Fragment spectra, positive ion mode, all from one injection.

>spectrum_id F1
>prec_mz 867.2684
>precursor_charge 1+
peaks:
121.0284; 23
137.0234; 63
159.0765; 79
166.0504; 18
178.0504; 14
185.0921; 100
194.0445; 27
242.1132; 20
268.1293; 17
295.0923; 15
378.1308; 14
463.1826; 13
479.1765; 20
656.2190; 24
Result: Ion formula probably C39H43N6O17+. Confidence 0.60. RT 3.6 min.
Chance of each structure for C39H42N6O17 [M+H]+: CC1OC(=O)C(NC(=O)CNC(=O)c2cccc(O)c2O)C(C)OC(=O)C(NC(=O)CNC(=O)c2cccc(O)c2O)C(C)OC(=O)C1NC(=O)CNC(=O)c1ccccc1O (in silico) (0.06) | CC=C(NC(=O)CNC(=O)c1cccc(O)c1O)C(=O)OC(C)C(NC(=O)CNC(=O)c1cccc(O)c1O)C(=O)OC(C)C(NC(=O)CNC(=O)c1ccccc1O)C(=O)O (in silico) (0.06) | none of these (0.88)
Peak formulas, by exact mass: m/z 121.0284 C7H5O2+ | m/z 137.0234 C7H5O3+ | m/z 159.0765 C6H11N2O3+ | m/z 166.0504 C8H8NO3+ | m/z 178.0504 C9H8NO3+ | m/z 185.0921 C8H13N2O3+ | m/z 194.0445 C9H8NO4+ | m/z 242.1132 C10H16N3O4+ | m/z 268.1293 C12H18N3O4+ | m/z 295.0923 C13H15N2O6+

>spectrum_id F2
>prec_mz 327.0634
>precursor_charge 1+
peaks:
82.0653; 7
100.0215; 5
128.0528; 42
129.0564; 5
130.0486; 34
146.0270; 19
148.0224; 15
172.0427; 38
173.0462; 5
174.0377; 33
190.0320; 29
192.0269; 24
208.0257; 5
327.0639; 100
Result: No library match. No confident formula. Small ions: 82.0653 C5H8N+. RT 3.8 min.

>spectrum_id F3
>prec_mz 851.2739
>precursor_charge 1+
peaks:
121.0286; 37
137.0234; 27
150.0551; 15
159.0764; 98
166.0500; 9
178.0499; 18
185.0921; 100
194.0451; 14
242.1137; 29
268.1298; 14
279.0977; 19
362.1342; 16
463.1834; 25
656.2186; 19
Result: C39H43N6O16+; most likely C39H42N6O16 as [M+H]+. No structure assigned. Likely class: Peptidomimetics. Confidence 0.79. RT 3.9 min.
Chance of each structure for C39H42N6O16 [M+H]+: CC1OC(=O)C(NC(=O)CNC(=O)c2cccc(O)c2O)C(C)OC(=O)C(NC(=O)CNC(=O)c2ccccc2O)C(C)OC(=O)C1NC(=O)CNC(=O)c1ccccc1O (in silico) (0.11) | Bacillibactin F, CC1OC(=O)C(NC(=O)CNC(=O)c2cccc(O)c2O)C(C)OC(=O)C(NC(=O)CNC(=O)c2cccc(O)c2O)C(C)OC(=O)C1NC(=O)CNC(=O)c1ccccc1 (0.08) | none of these (0.81)
Peak formulas, by exact mass: m/z 121.0286 C7H5O2+ | m/z 137.0234 C7H5O3+ | m/z 150.0551 C8H8NO2+ | m/z 159.0764 C6H11N2O3+ | m/z 166.0500 C8H8NO3+ | m/z 178.0499 C9H8NO3+ | m/z 185.0921 C8H13N2O3+ | m/z 194.0451 C9H8NO4+ | m/z 242.1137 C10H16N3O4+ | m/z 268.1298 C12H18N3O4+ | m/z 279.0977 C13H15N2O5+ | m/z 362.1342 C17H20N3O6+ | m/z 463.1834 C21H27N4O8+

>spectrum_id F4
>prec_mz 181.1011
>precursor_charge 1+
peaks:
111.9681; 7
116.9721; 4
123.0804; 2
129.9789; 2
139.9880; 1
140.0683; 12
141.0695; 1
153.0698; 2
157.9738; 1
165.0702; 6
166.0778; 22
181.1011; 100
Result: Ion formula probably C14H13+. Confidence 0.63. RT 4.0 min.
Peak formulas, by exact mass: m/z 153.0698 C12H9+ (loss of C2H4) | m/z 165.0702 C13H9+ (loss of CH4) | m/z 166.0778 C13H10+• | m/z 181.1011 C14H13+ (precursor)

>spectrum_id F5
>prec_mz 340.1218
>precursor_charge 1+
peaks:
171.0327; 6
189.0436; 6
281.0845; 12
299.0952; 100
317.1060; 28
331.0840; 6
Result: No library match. Tentative formulas, best first: C16H22NO5S+ 0.17. RT 4.1 min.

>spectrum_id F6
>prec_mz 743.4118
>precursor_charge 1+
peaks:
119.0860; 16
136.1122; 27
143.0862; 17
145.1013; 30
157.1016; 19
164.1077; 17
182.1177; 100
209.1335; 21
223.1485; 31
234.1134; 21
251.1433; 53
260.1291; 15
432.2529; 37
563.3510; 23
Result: [M+H]+ of C40H58N2O11; a weak lead is CC(C=CC=CC=CCNC(=O)C(CC(C)C)OC1OC(CO)C(O)C(O)C1O)=CC=CC=C(C)C(O)CC(=O)NC(C)=CC=CC=CC(C)C(=O)O or something close to it. Confidence 0.52. RT 4.1 min.
Chance of each structure for C40H58N2O11 [M+H]+: CC(C=CC=CC=CCNC(=O)C(CC(C)C)OC1OC(CO)C(O)C(O)C1O)=CC=CC=C(C)C(O)CC(=O)NC(C)=CC=CC=CC(C)C(=O)O (0.35) | CC(C=CC=CC=CCNC(=O)C(O)CC(C)C)=CC=CC=C(C)C(O)CC(=O)NC(C)=CC=CC=CC(C)C(=O)OC1OC(CO)C(O)C(O)C1O (0.08) | none of these (0.57)
Peak formulas, by exact mass: m/z 119.0860 C9H11+ | m/z 136.1122 C9H14N+ | m/z 143.0862 C11H11+ | m/z 145.1013 C11H13+ | m/z 157.1016 C12H13+ | m/z 164.1077 C10H14NO+ | m/z 182.1177 C10H16NO2+ | m/z 209.1335 C16H17+ | m/z 223.1485 C17H19+ | m/z 234.1134 C13H16NO3+ | m/z 251.1433 C18H19O+ | m/z 260.1291 C15H18NO3+ | m/z 432.2529 C28H34NO3+ | m/z 563.3510 C39H47O3+

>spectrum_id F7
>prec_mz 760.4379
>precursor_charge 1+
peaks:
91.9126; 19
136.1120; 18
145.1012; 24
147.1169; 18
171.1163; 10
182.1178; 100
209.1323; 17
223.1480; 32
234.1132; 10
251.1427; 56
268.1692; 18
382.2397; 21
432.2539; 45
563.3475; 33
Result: [M+NH4]+ of C40H58N2O11; a weak lead is CC(C=CC=CC=CCNC(=O)C(CC(C)C)OC1OC(CO)C(O)C(O)C1O)=CC=CC=C(C)C(O)CC(=O)NC(C)=CC=CC=CC(C)C(=O)O or something close to it. Confidence 0.50. RT 4.2 min.
Chance of each structure for C40H58N2O11 [M+NH4]+: CC(C=CC=CC=CCNC(=O)C(CC(C)C)OC1OC(CO)C(O)C(O)C1O)=CC=CC=C(C)C(O)CC(=O)NC(C)=CC=CC=CC(C)C(=O)O (0.10) | none of these (0.90)
Peak formulas, by exact mass: m/z 136.1120 C9H14N+ | m/z 145.1012 C11H13+ | m/z 147.1169 C11H15+ | m/z 171.1163 C13H15+ | m/z 182.1178 C10H16NO2+ | m/z 209.1323 C16H17+ | m/z 223.1480 C17H19+ | m/z 234.1132 C13H16NO3+ | m/z 251.1427 C18H19O+ | m/z 268.1692 C18H22NO+ | m/z 382.2397 C27H30N2+• | m/z 563.3475 C34H47N2O5+

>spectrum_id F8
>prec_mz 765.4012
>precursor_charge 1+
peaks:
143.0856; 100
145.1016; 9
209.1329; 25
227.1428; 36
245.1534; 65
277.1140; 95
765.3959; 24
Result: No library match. No confident formula. Small ions: 145.1016 C11H13+, 143.0856 C11H11+. RT 4.3 min.

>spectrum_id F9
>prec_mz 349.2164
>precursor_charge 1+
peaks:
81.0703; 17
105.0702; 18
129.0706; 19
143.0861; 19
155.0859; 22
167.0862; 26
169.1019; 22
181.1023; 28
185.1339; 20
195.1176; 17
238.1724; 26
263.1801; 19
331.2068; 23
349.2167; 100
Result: The ion is C24H29O2+. Confidence 0.99. RT 4.5 min.
Peak formulas, by exact mass: m/z 81.0703 C6H9+ | m/z 105.0702 C8H9+ | m/z 129.0706 C10H9+ | m/z 143.0861 C11H11+ | m/z 155.0859 C12H11+ | m/z 167.0862 C13H11+ | m/z 169.1019 C13H13+ | m/z 195.1176 C15H15+ | m/z 238.1724 C18H22+• | m/z 263.1801 C20H23+ (loss of C4H6O2) | m/z 331.2068 C24H27O+ (loss of H2O) | m/z 349.2167 C24H29O2+ (precursor)

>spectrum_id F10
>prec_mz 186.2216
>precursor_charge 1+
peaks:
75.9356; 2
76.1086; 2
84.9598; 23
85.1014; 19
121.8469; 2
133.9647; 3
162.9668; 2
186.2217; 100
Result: The ion is C12H28N+. RT 4.6 min.

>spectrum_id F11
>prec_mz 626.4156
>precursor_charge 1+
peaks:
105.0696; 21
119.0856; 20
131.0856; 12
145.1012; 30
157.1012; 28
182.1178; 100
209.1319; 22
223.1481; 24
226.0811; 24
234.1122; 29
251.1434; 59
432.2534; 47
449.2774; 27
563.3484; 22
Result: Ion formula probably C36H56N3O6+. Confidence 0.81. RT 4.7 min.
Peak formulas, by exact mass: m/z 105.0696 C8H9+ | m/z 119.0856 C9H11+ | m/z 131.0856 C10H11+ | m/z 145.1012 C11H13+ | m/z 157.1012 C12H13+ | m/z 182.1178 C10H16NO2+ | m/z 209.1319 C16H17+ | m/z 223.1481 C17H19+ | m/z 234.1122 C13H16NO3+ | m/z 251.1434 C18H19O+ | m/z 449.2774 C25H39NO6+• | m/z 563.3484 C34H47N2O5+ (loss of C2H9NO)

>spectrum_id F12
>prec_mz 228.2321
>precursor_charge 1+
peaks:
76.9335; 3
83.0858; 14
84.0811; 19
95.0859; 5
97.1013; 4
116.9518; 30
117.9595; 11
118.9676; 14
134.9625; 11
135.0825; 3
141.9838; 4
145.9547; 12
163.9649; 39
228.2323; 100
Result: Reads as inorganic or metal-containing ion. Confidence 0.80. RT 4.8 min.

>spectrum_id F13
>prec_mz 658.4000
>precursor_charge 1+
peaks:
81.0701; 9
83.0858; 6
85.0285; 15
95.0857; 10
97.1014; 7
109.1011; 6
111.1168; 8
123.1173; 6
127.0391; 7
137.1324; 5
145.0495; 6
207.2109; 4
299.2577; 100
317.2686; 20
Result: Ion formula probably C30H60NO14+. RT 4.9 min.
Peak formulas, by exact mass: m/z 81.0701 C6H9+ | m/z 83.0858 C6H11+ | m/z 85.0285 C4H5O2+ | m/z 95.0857 C7H11+ | m/z 97.1014 C7H13+ | m/z 109.1011 C8H13+ | m/z 111.1168 C8H15+ | m/z 123.1173 C9H15+ | m/z 127.0391 C6H7O3+ | m/z 137.1324 C10H17+ | m/z 145.0495 C6H9O4+ | m/z 207.2109 C15H27+ | m/z 299.2577 C18H35O3+ | m/z 317.2686 C18H37O4+

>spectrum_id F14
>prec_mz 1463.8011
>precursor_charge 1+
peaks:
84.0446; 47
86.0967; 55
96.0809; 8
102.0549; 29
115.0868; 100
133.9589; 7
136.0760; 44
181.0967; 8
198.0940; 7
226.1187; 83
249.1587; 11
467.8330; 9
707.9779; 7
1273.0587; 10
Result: [M+H]+ of C72H110N12O20; a weak lead is CCCCCCCCCCCC(C)CC(O)C(=O)NC(CCC(=O)O)C(=O)NC(CCCN)C(=O)NC1Cc2ccc(cc2)OC(=O)C(C(C)CC)NC(=O)C(Cc2ccc(O)cc2)NC(=O)C(CCC(N)=O)NC(=O)C2CCCN2C(=O)C(C)NC(=O)C(CCC(=O)O)NC(=O)C(C(C)O)NC1=O or something close to it. Confidence 0.51. RT 4.9 min.
Chance of each structure for C72H110N12O20 [M+H]+: Plipistatin, CCCCCCCCCCCCCC(O)CC(=O)NC(CCC(=O)O)C(=O)NC(CCCN)C(=O)NC1Cc2ccc(cc2)OC(=O)C(C(C)CC)NC(=O)C(Cc2ccc(O)cc2)NC(=O)C(CCC(N)=O)NC(=O)C2CCCN2C(=O)C(C)NC(=O)C(CCC(=O)O)NC(=O)C(C(C)O)NC1=O (0.30) | CCCCCCCCCCCC(C)CC(O)C(=O)NC(CCC(=O)O)C(=O)NC(CCCN)C(=O)NC1Cc2ccc(cc2)OC(=O)C(C(C)CC)NC(=O)C(Cc2ccc(O)cc2)NC(=O)C(CCC(N)=O)NC(=O)C2CCCN2C(=O)C(C)NC(=O)C(CCC(=O)O)NC(=O)C(C(C)O)NC1=O (0.05) | SNA-60-367-2, CCC(C)C1N=C(O)C(Cc2ccc(O)cc2)N=C(O)C(CCC(N)=O)N=C(O)C2CCCN2C(=O)C(C)N=C(O)C(CCC(=O)O)N=C(O)C(C(C)O)N=C(O)C(NC(=O)C(CCCN)NC(=O)C(CCC(=O)O)NC(=O)CC(O)CCCCCCCCCCC(C)C)Cc2ccc(cc2)OC1=O (0.04) | CCCCCCCCCCCCCC(O)CC(=O)N(C(CCCN)C(=O)NC(=O)C(N)CCC(=O)O)C1Cc2ccc(cc2)OC(=O)C(C(C)CC)NC(=O)C(Cc2ccc(O)cc2)NC(=O)C(CCC(N)=O)NC(=O)C2CCCN2C(=O)C(C)NC(=O)C(CCC(=O)O)NC(=O)C(C(C)O)NC1=O (0.03) | none of these (0.58)
Peak formulas, by exact mass: m/z 84.0446 C4H6NO+ | m/z 86.0967 C5H12N+ | m/z 96.0809 C6H10N+ | m/z 102.0549 C4H8NO2+ | m/z 115.0868 C5H11N2O+ | m/z 136.0760 C8H10NO+ | m/z 181.0967 C9H13N2O2+ | m/z 226.1187 C10H16N3O3+ | m/z 249.1587 C12H19N5O+•

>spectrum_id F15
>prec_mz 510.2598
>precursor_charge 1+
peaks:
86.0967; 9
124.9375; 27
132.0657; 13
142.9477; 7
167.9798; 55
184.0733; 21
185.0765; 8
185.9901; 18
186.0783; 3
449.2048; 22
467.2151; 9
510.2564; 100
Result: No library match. No confident formula. Small ions: 132.0657 C5H10NO3+, 86.0967 C5H12N+. RT 5.0 min.

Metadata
Organism: Pseudomonas sp. 1606 and Bacillus
Instrument: Q Exactive
Preparation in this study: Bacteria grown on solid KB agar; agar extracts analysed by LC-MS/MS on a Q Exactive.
Time: 48 h
Strain: FZB42
Study: Pseud Bac interaction
